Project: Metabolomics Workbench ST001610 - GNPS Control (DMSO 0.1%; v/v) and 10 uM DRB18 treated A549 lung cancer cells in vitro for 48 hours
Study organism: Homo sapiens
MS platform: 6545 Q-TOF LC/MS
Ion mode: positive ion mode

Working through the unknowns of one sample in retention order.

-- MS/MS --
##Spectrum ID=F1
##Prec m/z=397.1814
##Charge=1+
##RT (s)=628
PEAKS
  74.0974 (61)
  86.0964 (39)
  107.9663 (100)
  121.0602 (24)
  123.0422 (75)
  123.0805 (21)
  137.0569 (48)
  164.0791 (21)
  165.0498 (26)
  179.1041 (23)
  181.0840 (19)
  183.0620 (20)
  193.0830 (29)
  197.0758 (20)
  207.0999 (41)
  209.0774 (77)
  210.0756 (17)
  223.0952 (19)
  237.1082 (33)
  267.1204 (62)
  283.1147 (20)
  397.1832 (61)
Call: Small ions: 86.0964 C5H12N+. No formula scored well. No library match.

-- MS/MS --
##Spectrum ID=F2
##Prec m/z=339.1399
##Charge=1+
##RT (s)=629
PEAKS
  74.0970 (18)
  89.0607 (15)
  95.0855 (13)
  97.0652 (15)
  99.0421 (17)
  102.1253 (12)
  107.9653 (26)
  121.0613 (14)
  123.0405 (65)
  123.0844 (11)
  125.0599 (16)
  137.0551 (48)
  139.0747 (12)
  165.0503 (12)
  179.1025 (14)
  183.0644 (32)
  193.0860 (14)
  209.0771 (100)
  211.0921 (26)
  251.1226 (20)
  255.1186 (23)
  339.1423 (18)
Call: Small ions: 125.0599 C7H9O2+, 97.0652 C6H9O+, 95.0855 C7H11+, 74.0970 C4H12N+. No formula scored well. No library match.

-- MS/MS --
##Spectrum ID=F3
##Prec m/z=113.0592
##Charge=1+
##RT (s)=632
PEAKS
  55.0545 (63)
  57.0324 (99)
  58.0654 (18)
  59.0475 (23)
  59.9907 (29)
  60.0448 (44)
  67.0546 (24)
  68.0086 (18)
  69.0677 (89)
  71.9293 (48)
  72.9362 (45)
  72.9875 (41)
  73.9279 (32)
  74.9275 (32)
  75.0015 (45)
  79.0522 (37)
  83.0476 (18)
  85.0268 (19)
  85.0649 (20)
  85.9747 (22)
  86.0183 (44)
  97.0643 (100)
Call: Best ion formula, uncertain: C6H9O2+. The call may need more than this one scan. Some main peaks are unassigned, so the spectrum may be mixed.

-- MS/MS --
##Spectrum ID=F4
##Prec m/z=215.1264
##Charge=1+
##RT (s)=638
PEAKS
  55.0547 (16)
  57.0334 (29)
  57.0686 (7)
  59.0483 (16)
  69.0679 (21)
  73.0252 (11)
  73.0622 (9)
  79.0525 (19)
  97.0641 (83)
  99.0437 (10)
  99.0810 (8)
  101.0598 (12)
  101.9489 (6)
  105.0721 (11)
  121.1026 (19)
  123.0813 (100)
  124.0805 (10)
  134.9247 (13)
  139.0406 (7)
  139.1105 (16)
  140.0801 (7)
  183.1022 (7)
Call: Precursor loses C6H10O4 to 69.0679. Small ions: 101.0598 C5H9O2+, 99.0810 C6H11O+, 59.0483 C3H7O+, 57.0334 C3H5O+, 55.0547 C4H7+. No formula scored well. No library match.

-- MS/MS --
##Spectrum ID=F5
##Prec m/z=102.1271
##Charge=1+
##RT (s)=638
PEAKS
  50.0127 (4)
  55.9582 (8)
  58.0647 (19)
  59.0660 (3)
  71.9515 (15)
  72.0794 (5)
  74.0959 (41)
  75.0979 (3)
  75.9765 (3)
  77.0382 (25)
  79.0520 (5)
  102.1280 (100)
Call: C6H16N+; most likely C6H15N as [M+H]+. No structure assigned. Likely class: Organonitrogen compounds.
Ranked candidates for C6H15N [M+H]+: 11% Triethylamine, CCN(CC)CC; 11% hexylamine, CCCCCCN; 5% 1,3-Dimethylbutylamine, CC(C)CC(C)N; 4% butan-2-yl-methanidyl-methylazanium, [CH2-][NH+](C)C(C)CC; 69% something else
Annotated peaks: 58.0647 C3H8N+ loss of C3H8; 74.0959 C4H12N+ loss of C2H4; 102.1280 precursor

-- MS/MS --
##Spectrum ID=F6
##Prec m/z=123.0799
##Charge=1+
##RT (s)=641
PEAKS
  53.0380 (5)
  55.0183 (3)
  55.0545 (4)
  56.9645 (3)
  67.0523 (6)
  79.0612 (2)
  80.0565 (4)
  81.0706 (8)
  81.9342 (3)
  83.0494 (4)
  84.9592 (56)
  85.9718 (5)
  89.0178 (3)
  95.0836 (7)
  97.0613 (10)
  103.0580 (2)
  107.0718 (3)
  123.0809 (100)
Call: Best ion formula, uncertain: C8H11O+. This scan alone may not settle the call.

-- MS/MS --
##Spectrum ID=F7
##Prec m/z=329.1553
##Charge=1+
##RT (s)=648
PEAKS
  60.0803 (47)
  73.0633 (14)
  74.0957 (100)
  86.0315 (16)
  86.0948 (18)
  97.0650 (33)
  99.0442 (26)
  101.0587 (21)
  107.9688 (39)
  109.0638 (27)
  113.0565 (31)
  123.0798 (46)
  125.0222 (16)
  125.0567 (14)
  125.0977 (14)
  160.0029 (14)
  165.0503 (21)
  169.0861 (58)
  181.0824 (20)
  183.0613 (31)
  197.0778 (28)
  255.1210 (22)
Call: Small ions: 99.0442 C5H7O2+, 97.0650 C6H9O+, 74.0957 C4H12N+, 60.0803 C3H10N+. No formula scored well. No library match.

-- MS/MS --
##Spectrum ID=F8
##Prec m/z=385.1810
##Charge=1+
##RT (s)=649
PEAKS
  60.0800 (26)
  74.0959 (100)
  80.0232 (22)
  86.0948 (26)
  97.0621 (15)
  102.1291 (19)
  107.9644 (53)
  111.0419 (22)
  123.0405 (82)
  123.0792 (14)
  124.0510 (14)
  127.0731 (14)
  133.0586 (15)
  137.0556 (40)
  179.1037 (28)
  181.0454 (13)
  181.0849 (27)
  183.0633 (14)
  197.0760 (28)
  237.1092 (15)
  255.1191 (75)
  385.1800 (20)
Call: Small ions: 80.0232 C3H2N3+, 74.0959 C4H12N+, 60.0800 C3H10N+. No formula scored well. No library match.

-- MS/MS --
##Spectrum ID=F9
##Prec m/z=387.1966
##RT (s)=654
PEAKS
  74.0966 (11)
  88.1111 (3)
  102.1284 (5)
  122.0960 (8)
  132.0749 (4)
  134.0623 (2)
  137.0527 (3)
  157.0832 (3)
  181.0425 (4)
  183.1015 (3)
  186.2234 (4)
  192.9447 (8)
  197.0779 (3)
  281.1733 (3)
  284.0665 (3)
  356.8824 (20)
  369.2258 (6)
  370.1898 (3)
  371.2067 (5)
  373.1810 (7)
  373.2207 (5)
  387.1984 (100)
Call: Small ions: 122.0960 C8H12N+, 102.1284 C6H16N+, 88.1111 C5H14N+, 74.0966 C4H12N+. No formula scored well. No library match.

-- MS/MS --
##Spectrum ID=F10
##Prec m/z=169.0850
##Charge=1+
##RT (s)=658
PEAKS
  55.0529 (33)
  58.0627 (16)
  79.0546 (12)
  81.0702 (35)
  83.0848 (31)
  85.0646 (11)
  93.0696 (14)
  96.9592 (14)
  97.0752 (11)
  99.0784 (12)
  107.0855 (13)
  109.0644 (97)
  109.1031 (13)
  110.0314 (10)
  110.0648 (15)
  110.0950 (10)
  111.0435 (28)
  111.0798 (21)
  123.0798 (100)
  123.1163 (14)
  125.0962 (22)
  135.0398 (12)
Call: Precursor loses CH2O2 to 123.0798, C3H2O3 to 83.0848. Small ions: 125.0962 C8H13O+, 107.0855 C8H11+, 97.0752 C5H9N2+, 93.0696 C7H9+, 83.0848 C6H11+, 81.0702 C6H9+, 79.0546 C6H7+. No formula scored well. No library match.

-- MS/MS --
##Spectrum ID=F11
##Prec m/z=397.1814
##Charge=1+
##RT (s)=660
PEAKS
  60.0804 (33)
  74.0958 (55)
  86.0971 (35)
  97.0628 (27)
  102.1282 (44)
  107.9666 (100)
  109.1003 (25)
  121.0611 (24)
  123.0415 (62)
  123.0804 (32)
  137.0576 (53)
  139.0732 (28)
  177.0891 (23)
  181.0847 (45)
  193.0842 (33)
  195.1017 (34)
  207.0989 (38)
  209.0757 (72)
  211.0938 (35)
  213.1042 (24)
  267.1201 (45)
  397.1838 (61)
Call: Small ions: 109.1003 C8H13+, 102.1282 C6H16N+, 86.0971 C5H12N+, 74.0958 C4H12N+, 60.0804 C3H10N+. No formula scored well. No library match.

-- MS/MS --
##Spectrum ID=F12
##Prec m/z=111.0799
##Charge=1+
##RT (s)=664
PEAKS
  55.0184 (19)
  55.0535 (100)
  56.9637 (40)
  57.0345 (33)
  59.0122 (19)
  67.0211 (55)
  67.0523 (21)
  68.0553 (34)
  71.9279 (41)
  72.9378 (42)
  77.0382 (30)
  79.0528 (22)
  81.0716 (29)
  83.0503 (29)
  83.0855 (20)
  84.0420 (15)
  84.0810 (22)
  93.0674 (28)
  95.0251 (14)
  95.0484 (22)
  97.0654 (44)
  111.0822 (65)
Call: Precursor loses CO to 83.0855, CH4O to 79.0528. Small ions: 97.0654 C6H9O+, 83.0855 C6H11+, 55.0535 C4H7+, 55.0184 C3H3O+. No formula scored well. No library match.

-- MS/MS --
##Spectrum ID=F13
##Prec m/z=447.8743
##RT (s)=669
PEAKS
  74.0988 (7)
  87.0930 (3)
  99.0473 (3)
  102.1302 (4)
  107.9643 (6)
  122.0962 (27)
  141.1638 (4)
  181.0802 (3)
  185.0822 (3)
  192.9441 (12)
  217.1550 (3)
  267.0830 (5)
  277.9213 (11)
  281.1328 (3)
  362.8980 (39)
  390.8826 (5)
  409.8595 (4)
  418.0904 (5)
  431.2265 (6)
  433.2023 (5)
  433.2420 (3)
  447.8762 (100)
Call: Small ions: 141.1638 C10H21+, 122.0962 C8H12N+. No formula scored well. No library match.

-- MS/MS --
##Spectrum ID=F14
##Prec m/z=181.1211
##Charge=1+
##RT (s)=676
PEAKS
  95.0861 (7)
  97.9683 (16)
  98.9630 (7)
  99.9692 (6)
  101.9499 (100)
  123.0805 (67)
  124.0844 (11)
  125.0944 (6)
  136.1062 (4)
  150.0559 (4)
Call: Best ion formula, uncertain: C9H18NaO2+. Some main peaks are unassigned, so the spectrum may be mixed.

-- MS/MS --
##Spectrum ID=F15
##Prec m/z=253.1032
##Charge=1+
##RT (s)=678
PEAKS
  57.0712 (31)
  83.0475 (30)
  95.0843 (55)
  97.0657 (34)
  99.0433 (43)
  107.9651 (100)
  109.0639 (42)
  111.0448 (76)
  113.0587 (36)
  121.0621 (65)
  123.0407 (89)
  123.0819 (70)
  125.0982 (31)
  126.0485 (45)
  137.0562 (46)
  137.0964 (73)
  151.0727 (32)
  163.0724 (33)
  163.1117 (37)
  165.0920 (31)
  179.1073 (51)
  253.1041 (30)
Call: Small ions: 137.0964 C9H13O+, 111.0448 C6H7O2+. No formula scored well. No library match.

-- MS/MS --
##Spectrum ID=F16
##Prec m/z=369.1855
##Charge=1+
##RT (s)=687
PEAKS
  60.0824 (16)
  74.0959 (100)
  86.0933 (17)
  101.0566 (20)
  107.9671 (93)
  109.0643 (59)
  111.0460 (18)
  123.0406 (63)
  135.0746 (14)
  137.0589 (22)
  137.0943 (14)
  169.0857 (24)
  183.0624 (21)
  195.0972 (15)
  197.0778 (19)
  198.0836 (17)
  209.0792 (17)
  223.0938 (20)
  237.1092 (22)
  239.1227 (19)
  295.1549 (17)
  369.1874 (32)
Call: Small ions: 74.0959 C4H12N+. No formula scored well. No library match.

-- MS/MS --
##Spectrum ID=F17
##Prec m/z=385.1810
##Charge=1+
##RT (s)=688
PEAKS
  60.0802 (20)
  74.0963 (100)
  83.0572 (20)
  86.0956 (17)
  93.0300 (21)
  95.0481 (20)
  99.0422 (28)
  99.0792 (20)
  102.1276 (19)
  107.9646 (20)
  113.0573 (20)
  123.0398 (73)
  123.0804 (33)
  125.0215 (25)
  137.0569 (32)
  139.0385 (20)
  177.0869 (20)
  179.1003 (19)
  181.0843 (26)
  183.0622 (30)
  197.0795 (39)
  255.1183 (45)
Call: Small ions: 102.1276 C6H16N+, 86.0956 C5H12N+, 74.0963 C4H12N+, 60.0802 C3H10N+. No formula scored well. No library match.

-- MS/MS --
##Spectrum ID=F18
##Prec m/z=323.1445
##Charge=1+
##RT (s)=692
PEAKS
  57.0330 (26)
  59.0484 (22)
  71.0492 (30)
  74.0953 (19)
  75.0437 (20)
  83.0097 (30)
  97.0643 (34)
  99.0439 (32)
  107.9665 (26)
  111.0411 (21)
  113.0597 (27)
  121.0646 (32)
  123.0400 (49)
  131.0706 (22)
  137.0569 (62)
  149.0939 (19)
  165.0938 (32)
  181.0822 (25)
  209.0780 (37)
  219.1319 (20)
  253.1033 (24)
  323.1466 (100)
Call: Small ions: 131.0706 C6H11O3+, 75.0437 C3H7O2+, 59.0484 C3H7O+, 57.0330 C3H5O+. No formula scored well. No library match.

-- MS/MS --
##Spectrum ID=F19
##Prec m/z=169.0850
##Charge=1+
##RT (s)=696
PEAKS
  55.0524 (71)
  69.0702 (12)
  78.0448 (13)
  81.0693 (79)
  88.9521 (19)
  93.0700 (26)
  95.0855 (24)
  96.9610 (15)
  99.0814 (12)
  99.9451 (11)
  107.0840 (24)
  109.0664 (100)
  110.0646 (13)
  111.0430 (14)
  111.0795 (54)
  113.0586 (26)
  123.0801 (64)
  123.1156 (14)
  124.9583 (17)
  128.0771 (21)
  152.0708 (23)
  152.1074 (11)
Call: Small ions: 95.0855 C7H11+, 93.0700 C7H9+, 81.0693 C6H9+, 69.0702 C5H9+. No formula scored well. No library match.

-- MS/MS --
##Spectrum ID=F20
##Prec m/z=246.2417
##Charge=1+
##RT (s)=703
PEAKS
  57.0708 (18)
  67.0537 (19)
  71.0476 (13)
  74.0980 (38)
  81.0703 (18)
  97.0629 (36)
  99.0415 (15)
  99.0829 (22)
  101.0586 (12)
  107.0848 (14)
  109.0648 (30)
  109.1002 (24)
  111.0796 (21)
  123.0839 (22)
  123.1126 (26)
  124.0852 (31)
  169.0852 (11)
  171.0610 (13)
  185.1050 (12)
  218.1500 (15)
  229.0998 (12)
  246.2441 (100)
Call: Best ion formula, uncertain: C14H32NO2+. This scan alone may not settle the call. Some main peaks are unassigned, so the spectrum may be mixed.

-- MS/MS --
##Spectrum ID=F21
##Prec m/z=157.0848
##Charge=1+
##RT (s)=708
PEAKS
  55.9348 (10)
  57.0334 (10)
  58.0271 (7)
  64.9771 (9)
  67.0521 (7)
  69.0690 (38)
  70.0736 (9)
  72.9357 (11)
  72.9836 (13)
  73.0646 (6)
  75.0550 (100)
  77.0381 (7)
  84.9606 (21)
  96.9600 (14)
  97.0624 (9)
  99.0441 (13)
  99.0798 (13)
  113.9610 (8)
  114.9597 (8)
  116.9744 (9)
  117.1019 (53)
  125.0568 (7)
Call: Small ions: 69.0690 C5H9+, 57.0334 C3H5O+. No formula scored well. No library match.

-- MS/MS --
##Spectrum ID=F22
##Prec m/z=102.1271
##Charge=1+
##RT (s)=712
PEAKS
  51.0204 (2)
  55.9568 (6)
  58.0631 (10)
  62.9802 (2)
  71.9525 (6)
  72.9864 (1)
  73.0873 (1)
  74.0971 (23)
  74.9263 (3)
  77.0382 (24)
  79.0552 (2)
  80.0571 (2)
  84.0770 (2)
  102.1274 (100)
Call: Small ions: 74.0971 C4H12N+. No formula scored well. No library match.
